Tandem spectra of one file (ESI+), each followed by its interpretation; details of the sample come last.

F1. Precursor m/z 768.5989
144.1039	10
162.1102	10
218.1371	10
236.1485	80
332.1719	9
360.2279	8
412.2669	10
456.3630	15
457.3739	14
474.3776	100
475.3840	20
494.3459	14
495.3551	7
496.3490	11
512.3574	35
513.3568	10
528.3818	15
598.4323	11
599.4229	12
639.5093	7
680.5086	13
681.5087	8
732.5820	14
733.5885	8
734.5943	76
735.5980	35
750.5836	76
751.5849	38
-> Precursor loses 2 H2O to 732.5820. Elutes at 9.0 min.

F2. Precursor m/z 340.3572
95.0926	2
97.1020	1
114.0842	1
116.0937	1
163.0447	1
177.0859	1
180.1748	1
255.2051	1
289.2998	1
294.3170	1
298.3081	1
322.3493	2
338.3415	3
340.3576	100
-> Ion formula probably C22H46NO+. Elutes at 9.3 min.

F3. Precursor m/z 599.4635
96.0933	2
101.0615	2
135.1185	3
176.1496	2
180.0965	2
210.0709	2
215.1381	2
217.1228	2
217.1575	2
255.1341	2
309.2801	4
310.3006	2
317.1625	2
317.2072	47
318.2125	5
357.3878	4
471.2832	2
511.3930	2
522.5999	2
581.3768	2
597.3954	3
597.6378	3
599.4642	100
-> Ion formula probably C38H63O5+. A better scan would help confirm this. Elutes at 9.4 min.

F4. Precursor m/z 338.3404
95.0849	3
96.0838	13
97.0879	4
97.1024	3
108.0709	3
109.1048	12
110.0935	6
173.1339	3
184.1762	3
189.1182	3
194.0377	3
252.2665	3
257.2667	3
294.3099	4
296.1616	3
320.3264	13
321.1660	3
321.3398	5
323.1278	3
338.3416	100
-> Composition C22H44NO+; not identified further. A better scan would help confirm this. Elutes at 9.1 min.

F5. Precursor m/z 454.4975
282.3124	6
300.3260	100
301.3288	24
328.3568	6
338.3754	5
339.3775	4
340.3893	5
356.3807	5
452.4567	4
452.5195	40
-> Ion formula probably C30H64NO+. Elutes at 9.5 min.
Peak assignments: 328.3568 C21H46NO+; 300.3260 C19H42NO+

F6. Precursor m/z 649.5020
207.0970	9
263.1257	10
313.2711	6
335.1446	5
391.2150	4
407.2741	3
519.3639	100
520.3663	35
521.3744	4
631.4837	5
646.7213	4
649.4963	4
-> Ion formula probably C37H70NaO7+. A better scan would help confirm this. Elutes at 9.4 min.
Peak assignments: 649.4963 C37H70NaO7+ (precursor); 519.3639 C29H52NaO6+; 263.1257 C13H20NaO4+

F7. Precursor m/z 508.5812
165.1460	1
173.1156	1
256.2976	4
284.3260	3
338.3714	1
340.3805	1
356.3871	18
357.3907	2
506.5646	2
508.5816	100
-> Composition C35H74N+; not identified further. A better scan would help confirm this. Elutes at 9.2 min.

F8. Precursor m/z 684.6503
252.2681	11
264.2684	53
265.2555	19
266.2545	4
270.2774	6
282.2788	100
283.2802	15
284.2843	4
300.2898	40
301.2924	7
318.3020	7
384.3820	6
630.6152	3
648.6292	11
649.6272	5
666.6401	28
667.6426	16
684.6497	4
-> A weak lead: Cer 42:0;O4, C42H85NO5, [M+H]+. Elutes at 9.2 min.
Peak assignments: 684.6497 C42H86NO5+ (precursor); 666.6401 C42H84NO4+ (loss of H2O); 648.6292 C42H82NO3+ (loss of 2 H2O); 318.3020 C18H40NO3+; 300.2898 C18H38NO2+; 282.2788 C18H36NO+; 264.2684 C18H34N+; 252.2681 C17H34N+

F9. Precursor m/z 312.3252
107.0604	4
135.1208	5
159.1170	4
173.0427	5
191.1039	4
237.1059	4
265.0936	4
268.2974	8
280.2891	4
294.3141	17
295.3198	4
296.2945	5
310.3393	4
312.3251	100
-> Ion formula probably C20H42NO+. Elutes at 9.0 min.

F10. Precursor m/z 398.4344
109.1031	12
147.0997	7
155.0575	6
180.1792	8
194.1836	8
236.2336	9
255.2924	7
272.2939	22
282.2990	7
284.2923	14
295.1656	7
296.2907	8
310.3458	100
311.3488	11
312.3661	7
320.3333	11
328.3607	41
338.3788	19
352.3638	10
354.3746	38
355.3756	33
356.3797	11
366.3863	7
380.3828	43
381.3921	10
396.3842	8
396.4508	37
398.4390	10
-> Ion formula probably C26H56NO+. A better scan would help confirm this. Elutes at 9.3 min.

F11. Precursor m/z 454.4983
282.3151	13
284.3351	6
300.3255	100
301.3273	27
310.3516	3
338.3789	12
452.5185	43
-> Ion formula probably C30H64NO+. Elutes at 9.5 min.
Peak assignments: 338.3789 C23H48N+; 300.3255 C19H42NO+; 282.3151 C19H40N+

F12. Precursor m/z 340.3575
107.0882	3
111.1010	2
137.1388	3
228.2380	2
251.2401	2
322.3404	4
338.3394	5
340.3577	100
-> Composition C22H46NO+; not identified further. A better scan would help confirm this. Elutes at 9.3 min.

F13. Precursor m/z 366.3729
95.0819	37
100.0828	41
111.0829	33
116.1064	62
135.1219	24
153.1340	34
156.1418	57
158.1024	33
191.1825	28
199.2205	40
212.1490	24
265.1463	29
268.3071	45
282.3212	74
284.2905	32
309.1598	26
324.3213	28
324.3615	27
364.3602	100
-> Ion formula probably C24H48NO+. A better scan would help confirm this. Much of the strong signal is not assigned to this ion. Elutes at 9.0 min.

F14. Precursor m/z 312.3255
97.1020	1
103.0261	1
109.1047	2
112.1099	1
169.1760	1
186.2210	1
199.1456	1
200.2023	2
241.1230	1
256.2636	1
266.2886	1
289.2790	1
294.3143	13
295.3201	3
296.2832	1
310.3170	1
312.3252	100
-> C20H42NO+; most likely C20H41NO as [M+H]+. No structure assigned. Elutes at 9.0 min.

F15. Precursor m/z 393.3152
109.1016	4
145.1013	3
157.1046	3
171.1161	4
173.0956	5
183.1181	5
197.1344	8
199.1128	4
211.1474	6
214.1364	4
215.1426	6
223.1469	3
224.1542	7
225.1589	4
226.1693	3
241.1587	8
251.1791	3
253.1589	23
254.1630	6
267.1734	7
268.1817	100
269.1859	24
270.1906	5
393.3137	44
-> Ion formula probably C28H41O+. A better scan would help confirm this. Elutes at 9.0 min.
Peak assignments: 393.3137 C28H41O+ (precursor); 268.1817 C19H24O+•; 267.1734 C19H23O+; 253.1589 C18H21O+; 241.1587 C17H21O+; 215.1426 C15H19O+; 211.1474 C16H19+; 199.1128 C14H15O+; 183.1181 C14H15+; 173.0956 C12H13O+; 109.1016 C8H13+
Ranked candidates: 1alpha,25-dihydroxyvitamin D2, C=C1C(=CC=C2CCCC3(C)C2CCC3C(C)C=CC(C)C(C)(C)O)CC(O)CC1O as [M+H-2H2O]+, p=0.14; ergosta-7,9(11),22-trien-3beta,5beta,6beta-triol, CC(C)C(C)C=CC(C)C1CCC2C3=CC(O)C4(O)CC(O)CCC4(C)C3=CCC21C as [M+H-2H2O]+, p=0.04; C=C(C=CC(C)C1CCC2C3=CC=C4CCCCC4(C)C3CCC21C)C(C)C=O as [M+H]+, p=0.03; not listed, p=0.79

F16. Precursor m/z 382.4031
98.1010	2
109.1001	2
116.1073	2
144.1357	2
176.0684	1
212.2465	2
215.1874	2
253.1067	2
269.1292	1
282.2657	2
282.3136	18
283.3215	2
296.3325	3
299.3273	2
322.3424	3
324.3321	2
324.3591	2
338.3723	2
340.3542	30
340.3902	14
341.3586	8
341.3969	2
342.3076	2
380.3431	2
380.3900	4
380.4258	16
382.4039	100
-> Ion formula probably C25H52NO+. A better scan would help confirm this. Elutes at 9.5 min.

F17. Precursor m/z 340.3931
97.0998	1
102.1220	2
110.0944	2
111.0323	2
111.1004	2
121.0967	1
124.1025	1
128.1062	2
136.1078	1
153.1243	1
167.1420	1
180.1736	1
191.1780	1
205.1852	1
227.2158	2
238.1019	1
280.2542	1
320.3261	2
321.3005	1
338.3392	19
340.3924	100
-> Ion formula probably C23H50N+. A better scan would help confirm this. Elutes at 9.1 min.

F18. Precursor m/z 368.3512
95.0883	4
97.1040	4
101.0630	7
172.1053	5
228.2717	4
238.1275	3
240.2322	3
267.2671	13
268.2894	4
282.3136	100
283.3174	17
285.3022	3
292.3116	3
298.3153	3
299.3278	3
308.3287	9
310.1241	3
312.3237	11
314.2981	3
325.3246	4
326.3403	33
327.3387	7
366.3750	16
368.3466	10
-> Ion formula probably C23H46NO2+. A better scan would help confirm this. Elutes at 9.1 min.

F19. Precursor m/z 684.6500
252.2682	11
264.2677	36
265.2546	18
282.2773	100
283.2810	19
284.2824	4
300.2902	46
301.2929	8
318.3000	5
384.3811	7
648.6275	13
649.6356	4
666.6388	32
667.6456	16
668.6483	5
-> Composition C42H86NO5+; not identified further. Elutes at 9.2 min.
Peak assignments: 666.6388 C42H84NO4+ (loss of H2O); 648.6275 C42H82NO3+ (loss of 2 H2O); 318.3000 C18H40NO3+; 300.2902 C18H38NO2+; 265.2546 C18H33O+; 264.2677 C18H34N+; 252.2682 C17H34N+

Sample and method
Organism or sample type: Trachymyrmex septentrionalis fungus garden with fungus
Acquired on: maXis
Strain: JKS1884
Method: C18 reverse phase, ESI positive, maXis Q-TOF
Extract: dichloromethane-methanol 2:1
Material: fungus garden
Dataset: 3D Trachymyrmex septentrionalis fungus garden colonized with JKS1884 - deconstruction
Repository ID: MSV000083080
